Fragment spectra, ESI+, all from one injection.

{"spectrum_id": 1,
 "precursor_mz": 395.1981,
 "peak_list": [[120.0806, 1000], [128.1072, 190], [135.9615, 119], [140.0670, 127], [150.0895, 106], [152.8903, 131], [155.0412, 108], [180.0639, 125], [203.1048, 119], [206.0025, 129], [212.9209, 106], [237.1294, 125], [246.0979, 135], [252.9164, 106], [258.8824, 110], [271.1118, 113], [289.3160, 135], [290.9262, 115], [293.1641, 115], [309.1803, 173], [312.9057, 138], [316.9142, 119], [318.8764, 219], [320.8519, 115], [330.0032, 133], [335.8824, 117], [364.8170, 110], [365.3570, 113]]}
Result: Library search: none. Formula: undetermined. Eluted at 134 s.

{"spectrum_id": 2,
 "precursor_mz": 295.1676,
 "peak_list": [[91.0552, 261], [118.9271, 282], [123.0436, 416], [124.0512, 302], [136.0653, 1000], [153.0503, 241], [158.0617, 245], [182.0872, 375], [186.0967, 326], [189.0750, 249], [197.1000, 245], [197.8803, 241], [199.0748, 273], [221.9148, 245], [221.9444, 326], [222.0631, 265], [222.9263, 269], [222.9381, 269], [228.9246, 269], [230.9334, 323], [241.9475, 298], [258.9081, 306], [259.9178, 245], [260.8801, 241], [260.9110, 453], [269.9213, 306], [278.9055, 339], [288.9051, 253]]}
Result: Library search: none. Formula: undetermined. Eluted at 143 s.

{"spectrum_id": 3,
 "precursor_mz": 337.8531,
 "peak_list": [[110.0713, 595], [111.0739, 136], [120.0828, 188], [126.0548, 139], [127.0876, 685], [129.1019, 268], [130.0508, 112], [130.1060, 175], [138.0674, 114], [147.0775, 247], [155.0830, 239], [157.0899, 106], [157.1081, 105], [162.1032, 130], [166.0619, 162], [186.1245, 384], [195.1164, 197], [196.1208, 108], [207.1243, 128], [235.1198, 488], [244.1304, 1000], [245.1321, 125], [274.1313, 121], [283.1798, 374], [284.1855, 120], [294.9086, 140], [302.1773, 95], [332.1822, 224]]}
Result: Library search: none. Formula: undetermined. Eluted at 157 s.

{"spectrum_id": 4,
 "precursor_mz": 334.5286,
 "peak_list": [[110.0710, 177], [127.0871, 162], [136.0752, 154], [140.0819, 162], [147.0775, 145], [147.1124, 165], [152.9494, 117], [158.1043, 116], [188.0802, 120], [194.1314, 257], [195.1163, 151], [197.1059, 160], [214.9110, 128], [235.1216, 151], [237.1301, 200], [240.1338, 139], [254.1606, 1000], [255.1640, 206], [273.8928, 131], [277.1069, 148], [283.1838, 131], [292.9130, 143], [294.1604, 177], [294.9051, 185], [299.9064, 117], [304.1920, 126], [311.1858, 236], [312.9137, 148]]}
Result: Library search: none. Formula: undetermined. Eluted at 158 s.

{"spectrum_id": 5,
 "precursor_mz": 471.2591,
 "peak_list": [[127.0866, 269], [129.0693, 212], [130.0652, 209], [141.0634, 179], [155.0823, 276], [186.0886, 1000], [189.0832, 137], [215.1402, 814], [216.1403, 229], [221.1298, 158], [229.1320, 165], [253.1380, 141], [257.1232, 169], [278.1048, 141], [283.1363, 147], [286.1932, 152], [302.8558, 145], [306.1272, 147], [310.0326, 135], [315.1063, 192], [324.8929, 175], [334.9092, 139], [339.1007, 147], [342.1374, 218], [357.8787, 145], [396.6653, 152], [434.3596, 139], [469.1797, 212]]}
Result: Ion formula probably C20H35N6O7+. The call may need more than this one scan. (p = 0.58). Eluted at 159 s.

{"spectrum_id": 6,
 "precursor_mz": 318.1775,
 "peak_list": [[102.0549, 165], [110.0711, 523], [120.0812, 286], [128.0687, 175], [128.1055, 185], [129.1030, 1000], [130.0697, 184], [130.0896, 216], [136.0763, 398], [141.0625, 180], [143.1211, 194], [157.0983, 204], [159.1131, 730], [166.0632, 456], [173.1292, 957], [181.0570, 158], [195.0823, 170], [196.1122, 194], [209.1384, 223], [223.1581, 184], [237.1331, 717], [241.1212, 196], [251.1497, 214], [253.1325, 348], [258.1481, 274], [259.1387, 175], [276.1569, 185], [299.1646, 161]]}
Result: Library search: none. Formula: undetermined. Eluted at 170 s.

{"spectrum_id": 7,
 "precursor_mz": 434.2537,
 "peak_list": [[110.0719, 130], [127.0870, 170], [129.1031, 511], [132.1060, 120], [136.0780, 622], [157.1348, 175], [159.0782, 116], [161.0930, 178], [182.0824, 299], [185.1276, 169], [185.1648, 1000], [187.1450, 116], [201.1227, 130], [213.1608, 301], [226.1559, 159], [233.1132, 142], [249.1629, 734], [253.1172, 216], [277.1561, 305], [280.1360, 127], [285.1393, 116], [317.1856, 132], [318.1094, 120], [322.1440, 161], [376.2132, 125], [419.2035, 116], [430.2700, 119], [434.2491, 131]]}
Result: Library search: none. Formula: undetermined. Eluted at 173 s.

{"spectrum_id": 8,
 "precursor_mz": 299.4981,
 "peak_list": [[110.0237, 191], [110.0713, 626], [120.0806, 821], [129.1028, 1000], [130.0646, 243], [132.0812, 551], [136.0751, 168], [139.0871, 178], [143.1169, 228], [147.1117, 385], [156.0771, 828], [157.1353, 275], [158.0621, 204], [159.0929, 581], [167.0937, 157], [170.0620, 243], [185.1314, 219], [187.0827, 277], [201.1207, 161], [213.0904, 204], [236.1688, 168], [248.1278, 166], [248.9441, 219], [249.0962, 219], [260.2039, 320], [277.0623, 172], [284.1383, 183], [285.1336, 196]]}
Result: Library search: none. Formula: undetermined. Eluted at 175 s.

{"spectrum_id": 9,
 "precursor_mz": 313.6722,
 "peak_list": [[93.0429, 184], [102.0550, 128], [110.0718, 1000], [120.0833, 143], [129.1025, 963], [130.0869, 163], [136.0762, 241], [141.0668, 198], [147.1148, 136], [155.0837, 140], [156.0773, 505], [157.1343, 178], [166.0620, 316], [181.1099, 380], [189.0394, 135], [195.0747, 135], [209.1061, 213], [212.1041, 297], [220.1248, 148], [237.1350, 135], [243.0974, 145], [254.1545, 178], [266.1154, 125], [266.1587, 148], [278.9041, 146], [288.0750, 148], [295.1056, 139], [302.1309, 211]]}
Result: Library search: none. Formula: undetermined. Eluted at 176 s.

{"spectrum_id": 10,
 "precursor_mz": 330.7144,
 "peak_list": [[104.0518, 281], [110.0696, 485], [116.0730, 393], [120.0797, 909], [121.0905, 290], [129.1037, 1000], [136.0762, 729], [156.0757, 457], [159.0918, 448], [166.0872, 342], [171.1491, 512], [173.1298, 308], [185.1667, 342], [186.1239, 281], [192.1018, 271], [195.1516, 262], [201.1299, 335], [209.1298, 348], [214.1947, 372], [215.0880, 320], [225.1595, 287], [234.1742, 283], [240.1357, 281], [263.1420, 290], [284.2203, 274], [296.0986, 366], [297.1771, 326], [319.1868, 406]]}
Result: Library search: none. Formula: undetermined. Eluted at 185 s.

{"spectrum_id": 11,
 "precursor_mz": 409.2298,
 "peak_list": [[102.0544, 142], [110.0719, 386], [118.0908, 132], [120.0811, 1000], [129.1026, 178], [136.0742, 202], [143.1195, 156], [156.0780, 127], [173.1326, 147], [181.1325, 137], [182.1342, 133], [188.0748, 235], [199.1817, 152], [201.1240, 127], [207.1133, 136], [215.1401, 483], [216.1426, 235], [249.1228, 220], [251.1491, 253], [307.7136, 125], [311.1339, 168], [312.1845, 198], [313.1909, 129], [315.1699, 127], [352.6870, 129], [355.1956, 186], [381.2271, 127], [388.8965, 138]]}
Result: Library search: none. Formula: undetermined. Neutral losses: 3 H2O to 355.1956. Eluted at 190 s.

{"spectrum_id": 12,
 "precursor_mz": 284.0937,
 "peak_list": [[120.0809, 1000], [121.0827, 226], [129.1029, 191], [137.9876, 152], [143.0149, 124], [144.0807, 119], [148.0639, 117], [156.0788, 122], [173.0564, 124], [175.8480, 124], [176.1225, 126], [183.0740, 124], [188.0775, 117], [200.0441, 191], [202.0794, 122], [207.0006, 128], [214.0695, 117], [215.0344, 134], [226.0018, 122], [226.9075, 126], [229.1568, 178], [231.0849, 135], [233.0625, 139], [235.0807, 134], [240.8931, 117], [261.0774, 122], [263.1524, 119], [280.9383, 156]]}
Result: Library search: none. Formula: undetermined. Eluted at 199 s.

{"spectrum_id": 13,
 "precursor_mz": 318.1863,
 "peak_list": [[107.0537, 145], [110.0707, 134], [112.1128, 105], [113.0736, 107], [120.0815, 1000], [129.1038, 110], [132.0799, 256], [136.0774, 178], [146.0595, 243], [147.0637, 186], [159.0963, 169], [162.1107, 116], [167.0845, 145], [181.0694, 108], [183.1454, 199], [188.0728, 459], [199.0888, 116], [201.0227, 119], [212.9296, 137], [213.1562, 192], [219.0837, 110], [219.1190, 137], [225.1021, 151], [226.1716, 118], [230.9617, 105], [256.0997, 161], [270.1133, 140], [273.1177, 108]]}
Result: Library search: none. Formula: undetermined. Eluted at 199 s.

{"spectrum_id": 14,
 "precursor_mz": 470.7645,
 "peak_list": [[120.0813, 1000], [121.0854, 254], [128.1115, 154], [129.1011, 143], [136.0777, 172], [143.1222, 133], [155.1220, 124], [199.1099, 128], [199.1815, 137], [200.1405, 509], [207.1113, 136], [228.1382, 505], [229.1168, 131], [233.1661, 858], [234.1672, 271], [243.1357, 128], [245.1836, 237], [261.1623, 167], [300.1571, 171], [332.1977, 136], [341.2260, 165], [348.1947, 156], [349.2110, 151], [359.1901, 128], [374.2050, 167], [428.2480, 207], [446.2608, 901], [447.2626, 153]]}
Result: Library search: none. Formula: undetermined. Eluted at 211 s.

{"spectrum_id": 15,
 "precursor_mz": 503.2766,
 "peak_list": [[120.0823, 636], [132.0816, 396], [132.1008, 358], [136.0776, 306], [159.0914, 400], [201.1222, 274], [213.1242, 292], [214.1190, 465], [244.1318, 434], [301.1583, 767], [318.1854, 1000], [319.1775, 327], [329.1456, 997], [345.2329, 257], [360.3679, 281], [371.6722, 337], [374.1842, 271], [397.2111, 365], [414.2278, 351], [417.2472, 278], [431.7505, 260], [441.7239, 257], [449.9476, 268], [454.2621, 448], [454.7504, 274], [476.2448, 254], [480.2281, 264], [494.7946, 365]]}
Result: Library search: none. Formula: undetermined. Eluted at 221 s.

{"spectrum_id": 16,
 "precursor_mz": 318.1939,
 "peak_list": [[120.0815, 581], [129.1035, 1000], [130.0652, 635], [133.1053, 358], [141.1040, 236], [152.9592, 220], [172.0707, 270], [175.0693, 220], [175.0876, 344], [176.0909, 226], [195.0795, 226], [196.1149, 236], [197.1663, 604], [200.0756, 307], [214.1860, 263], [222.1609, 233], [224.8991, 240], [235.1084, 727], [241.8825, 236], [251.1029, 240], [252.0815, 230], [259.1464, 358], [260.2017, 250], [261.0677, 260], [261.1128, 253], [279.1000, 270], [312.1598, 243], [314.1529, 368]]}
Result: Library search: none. Formula: undetermined. Eluted at 222 s.

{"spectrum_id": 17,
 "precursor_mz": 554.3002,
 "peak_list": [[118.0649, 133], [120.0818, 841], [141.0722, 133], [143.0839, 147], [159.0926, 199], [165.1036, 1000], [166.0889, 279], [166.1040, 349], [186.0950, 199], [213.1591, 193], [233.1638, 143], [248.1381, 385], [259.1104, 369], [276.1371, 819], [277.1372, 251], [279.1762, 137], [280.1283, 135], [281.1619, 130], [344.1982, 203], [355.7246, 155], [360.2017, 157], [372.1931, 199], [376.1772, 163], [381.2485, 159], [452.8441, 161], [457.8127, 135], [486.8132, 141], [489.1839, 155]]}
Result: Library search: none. Formula: undetermined. Eluted at 241 s.

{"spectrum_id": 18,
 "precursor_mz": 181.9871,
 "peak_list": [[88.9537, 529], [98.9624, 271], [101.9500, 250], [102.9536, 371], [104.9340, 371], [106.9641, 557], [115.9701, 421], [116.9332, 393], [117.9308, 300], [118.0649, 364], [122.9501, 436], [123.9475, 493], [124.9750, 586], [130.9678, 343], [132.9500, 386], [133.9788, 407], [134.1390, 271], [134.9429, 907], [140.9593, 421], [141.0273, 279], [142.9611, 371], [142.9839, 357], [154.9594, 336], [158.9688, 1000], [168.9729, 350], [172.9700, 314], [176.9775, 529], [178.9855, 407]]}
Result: Likely inorganic or metal-containing ion. (p = 0.65). Eluted at 252 s.

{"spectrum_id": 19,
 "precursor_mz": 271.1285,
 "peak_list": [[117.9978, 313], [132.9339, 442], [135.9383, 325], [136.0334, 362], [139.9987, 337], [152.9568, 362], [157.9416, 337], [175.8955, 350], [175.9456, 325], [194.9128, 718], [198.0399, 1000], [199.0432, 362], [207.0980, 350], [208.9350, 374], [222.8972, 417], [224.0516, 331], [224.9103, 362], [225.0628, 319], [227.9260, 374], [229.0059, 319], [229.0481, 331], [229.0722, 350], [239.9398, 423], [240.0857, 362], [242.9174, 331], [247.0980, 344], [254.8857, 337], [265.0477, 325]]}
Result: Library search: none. Formula: undetermined. Neutral losses: CH5N to 240.0857. Eluted at 253 s.

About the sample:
Organism or sample type: Homo sapiens
Mass spectrometer: maXis
Preparation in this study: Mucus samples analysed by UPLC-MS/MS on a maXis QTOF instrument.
Run details: material: lung mucus (sputum)
Data set: CF sinusitis samples
